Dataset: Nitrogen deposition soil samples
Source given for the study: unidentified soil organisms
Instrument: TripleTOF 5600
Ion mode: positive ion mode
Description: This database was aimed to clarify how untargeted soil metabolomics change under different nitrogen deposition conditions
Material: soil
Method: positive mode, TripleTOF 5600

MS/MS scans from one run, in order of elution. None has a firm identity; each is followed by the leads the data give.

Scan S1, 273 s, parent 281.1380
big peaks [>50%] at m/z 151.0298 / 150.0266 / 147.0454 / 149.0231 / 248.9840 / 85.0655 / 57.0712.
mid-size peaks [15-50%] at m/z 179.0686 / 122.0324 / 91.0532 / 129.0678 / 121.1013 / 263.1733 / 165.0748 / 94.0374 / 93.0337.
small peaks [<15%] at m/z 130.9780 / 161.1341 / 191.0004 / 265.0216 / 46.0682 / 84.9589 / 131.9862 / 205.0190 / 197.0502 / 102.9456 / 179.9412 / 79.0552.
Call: Ion formula probably C15H21O5+. A better scan would help confirm this.

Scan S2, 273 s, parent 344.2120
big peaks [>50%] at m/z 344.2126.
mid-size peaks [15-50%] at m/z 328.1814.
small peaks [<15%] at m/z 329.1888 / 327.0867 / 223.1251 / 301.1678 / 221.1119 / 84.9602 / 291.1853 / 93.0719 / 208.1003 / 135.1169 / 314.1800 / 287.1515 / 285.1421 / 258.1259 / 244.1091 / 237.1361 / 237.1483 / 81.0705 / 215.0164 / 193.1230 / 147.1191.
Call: Ion C23H26N3+, likely [M+H]+ of C23H25N3; structure open. A better scan would help confirm this. (p = 0.78).
Candidates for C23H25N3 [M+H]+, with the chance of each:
0.30 Methyl violet 2B free base, CN(C)c1ccc(C(=C2C=CC(=N)C=C2)c2ccc(N(C)C)cc2)cc1
0.70 none of these
Peaks:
344.2126 precursor
329.1888 C22H23N3+•
328.1814 C22H22N3+
291.1853 C20H23N2+
135.1169 C10H15+
81.0705 C6H9+

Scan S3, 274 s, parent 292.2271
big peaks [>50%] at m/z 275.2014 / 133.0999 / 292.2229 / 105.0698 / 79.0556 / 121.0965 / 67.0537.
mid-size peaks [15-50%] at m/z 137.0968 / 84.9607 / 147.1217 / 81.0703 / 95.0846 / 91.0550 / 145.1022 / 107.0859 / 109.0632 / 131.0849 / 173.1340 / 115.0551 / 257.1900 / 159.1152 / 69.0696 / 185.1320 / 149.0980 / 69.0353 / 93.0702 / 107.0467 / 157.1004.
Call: Precursor loses NH3 to 275.2014, H2O + NH3 to 257.1900. Low-mass fragments fit 145.1022 C11H13+, 137.0968 C9H13O+, 107.0859 C8H11+, 105.0698 C8H9+, 93.0702 C7H9+, 91.0550 C7H7+, 81.0703 C6H9+, 69.0696 C5H9+, 67.0537 C5H7+. No formula scored well. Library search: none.

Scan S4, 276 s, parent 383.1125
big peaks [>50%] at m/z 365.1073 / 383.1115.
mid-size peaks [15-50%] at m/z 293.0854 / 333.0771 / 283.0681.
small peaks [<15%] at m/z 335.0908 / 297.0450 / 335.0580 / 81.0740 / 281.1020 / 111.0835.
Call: Ion formula probably C21H19O7+. A better scan would help confirm this.

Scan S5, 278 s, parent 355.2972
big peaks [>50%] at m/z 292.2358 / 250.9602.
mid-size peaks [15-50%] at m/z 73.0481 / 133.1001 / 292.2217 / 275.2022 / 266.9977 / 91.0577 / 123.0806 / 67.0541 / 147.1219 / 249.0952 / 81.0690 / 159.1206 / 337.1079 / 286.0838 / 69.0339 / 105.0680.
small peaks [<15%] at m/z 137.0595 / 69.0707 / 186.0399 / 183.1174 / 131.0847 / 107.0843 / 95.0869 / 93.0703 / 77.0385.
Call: Low-mass fragments fit 93.0703 C7H9+, 77.0385 C6H5+, 69.0707 C5H9+, 69.0339 C4H5O+, 67.0541 C5H7+. No formula scored well. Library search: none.

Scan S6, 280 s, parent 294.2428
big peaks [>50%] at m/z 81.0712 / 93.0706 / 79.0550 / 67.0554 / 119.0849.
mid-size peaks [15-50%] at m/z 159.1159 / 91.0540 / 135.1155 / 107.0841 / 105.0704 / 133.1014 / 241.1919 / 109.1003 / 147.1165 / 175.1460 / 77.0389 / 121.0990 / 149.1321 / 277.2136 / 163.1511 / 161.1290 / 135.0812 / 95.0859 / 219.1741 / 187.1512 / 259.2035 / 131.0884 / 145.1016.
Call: The ion is C18H32NO2+.

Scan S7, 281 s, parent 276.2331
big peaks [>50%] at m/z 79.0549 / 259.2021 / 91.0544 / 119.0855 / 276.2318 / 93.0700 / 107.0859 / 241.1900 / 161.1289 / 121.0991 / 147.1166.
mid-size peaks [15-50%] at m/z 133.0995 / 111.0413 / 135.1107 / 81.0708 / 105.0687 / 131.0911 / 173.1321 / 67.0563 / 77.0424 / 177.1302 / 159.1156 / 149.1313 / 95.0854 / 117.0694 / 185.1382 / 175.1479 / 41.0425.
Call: The ion is C18H30NO+. A better scan would help confirm this.

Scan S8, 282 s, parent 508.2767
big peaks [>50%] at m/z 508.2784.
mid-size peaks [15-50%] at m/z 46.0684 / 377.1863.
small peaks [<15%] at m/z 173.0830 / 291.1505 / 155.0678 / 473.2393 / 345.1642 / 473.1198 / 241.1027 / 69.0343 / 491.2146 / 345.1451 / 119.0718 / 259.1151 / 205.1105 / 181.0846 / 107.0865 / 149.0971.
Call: Precursor loses H2O + NH3 to 473.2393. Low-mass fragments fit 107.0865 C8H11+, 69.0343 C4H5O+. No formula scored well. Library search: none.

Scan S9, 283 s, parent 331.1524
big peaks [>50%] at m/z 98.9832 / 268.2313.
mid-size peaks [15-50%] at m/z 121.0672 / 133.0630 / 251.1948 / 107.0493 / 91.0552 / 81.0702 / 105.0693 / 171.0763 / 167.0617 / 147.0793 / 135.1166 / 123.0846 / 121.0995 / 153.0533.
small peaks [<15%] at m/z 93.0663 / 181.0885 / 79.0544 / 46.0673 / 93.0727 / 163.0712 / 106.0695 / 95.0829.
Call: Ion formula probably C19H23O5+. A better scan would help confirm this.

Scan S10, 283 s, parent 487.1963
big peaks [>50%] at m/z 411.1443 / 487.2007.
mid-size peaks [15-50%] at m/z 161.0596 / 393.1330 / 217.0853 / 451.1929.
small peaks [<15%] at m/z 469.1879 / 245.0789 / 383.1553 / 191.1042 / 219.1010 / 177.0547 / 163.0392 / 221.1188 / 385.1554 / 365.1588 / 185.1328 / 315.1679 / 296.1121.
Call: Ion formula probably C21H34NaO11+. What was isolated is the M+2 isotope of that ion.

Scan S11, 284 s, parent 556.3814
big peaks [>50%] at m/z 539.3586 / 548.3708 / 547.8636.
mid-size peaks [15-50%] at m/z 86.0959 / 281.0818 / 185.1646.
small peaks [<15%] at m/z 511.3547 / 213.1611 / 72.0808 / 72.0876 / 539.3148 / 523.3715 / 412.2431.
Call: Low-mass fragments fit 86.0959 C5H12N+, 72.0808 C4H10N+. No formula scored well. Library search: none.

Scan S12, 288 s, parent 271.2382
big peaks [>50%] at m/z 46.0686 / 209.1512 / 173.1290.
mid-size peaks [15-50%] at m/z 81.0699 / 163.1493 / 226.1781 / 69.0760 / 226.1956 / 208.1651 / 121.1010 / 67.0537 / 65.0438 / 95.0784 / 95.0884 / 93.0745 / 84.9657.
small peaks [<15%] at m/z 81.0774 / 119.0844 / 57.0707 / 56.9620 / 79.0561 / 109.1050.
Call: Low-mass fragments fit 121.1010 C9H13+, 81.0699 C6H9+, 67.0537 C5H7+, 57.0707 C4H9+. No formula scored well. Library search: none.

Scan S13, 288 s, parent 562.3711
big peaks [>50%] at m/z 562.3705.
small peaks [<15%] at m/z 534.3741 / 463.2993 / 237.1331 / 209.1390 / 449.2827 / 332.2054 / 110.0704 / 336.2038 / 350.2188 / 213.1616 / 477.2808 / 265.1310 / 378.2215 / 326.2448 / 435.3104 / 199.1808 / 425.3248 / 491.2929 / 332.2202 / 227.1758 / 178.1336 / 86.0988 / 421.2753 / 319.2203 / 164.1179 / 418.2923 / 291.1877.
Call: Ion C28H48N7O5+, likely [M+H]+ of C28H47N7O5; structure open. Likely class: Carboxylic acids and derivatives. (p = 0.76).
Peaks:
562.3705 precursor
534.3741 C27H48N7O4+
477.2808 C23H37N6O5+
421.2753 C26H35N3O2+•
418.2923 C21H36N7O2+
350.2188 C17H28N5O3+
336.2038 C16H26N5O3+
332.2054 C12H26N7O4+
326.2448 C17H32N3O3+
291.1877 C20H23N2+
265.1310 C12H17N4O3+
227.1758 C12H23N2O2+
199.1808 C11H23N2O+
178.1336 C10H16N3+
164.1179 C9H14N3+
110.0704 C5H8N3+

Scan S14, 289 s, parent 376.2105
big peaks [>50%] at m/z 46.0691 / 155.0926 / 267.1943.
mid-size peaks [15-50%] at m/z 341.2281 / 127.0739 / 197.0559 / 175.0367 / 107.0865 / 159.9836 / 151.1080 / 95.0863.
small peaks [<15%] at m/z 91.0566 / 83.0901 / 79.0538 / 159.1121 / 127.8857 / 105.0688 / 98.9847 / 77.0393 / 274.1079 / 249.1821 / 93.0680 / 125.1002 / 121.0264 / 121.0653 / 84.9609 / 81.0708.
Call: Low-mass fragments fit 155.0926 C6H11N4O+, 121.0653 C8H9O+, 107.0865 C8H11+, 95.0863 C7H11+, 79.0538 C6H7+, 77.0393 C6H5+. No formula scored well. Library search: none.

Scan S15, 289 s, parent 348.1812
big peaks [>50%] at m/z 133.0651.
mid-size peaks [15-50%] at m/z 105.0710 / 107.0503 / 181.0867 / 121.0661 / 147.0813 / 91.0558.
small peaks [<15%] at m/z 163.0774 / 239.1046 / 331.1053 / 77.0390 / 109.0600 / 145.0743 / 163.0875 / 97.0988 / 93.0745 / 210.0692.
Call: Ion C19H26NO5+, likely [M+NH4]+ of C19H22O5; structure open. (p = 0.72).
Candidates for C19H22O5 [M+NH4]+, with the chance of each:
0.18 OCC(O)COc1ccc(Cc2ccc(OCC3CO3)cc2)cc1
0.06 OCC(O)COc1ccccc1Cc1ccccc1OCC1CO1
0.05 OCC(O)COc1ccccc1Cc1ccc(OCC2CO2)cc1
0.71 none of these
Peaks:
181.0867 C10H13O3+
147.0813 C10H11O+
133.0651 C9H9O+
107.0503 C7H7O+
105.0710 C8H9+
77.0390 C6H5+

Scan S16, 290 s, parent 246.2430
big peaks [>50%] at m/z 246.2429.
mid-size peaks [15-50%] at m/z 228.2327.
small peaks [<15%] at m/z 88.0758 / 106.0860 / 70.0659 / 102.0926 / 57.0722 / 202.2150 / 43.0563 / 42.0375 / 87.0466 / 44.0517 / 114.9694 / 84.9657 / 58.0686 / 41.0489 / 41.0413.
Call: The ion is C14H32NO2+. A better scan would help confirm this. (p = 0.98).
Candidates, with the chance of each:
0.47 2-[decyl(2-hydroxyethyl)amino]ethanol, CCCCCCCCCCN(CCO)CCO as [M+H]+
0.15 Myristic acid, CCCCCCCCCCCCCC(=O)O as [M+NH4]+
0.03 2-[2-hydroxyethyl(8-methylnonyl)amino]ethanol, CC(C)CCCCCCCN(CCO)CCO as [M+H]+
0.35 none of these
Peaks:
246.2429 precursor
228.2327 C14H30NO+
106.0860 C4H12NO2+
88.0758 C4H10NO+
70.0659 C4H8N+

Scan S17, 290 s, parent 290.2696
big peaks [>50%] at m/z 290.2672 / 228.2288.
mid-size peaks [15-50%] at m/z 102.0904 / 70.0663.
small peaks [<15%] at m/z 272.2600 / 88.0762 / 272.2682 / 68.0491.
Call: The ion is C16H36NO3+. A better scan would help confirm this.

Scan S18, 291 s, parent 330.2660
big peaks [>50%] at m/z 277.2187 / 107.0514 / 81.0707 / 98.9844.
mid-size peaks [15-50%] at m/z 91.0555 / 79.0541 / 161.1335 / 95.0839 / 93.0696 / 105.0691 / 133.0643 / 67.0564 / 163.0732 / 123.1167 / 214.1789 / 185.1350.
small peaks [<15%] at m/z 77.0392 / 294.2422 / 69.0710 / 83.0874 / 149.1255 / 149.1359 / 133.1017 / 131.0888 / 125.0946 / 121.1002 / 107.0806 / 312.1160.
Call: Ion formula probably C18H36NO4+. This ion alone may not settle the call.

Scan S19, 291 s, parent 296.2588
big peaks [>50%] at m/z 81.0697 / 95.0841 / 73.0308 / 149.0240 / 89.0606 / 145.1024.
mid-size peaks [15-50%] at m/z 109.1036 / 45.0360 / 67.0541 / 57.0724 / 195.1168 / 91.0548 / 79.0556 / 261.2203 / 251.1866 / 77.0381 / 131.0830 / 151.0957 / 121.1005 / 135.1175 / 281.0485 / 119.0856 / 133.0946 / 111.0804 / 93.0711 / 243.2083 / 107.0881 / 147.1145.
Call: The ion is C18H34NO2+.
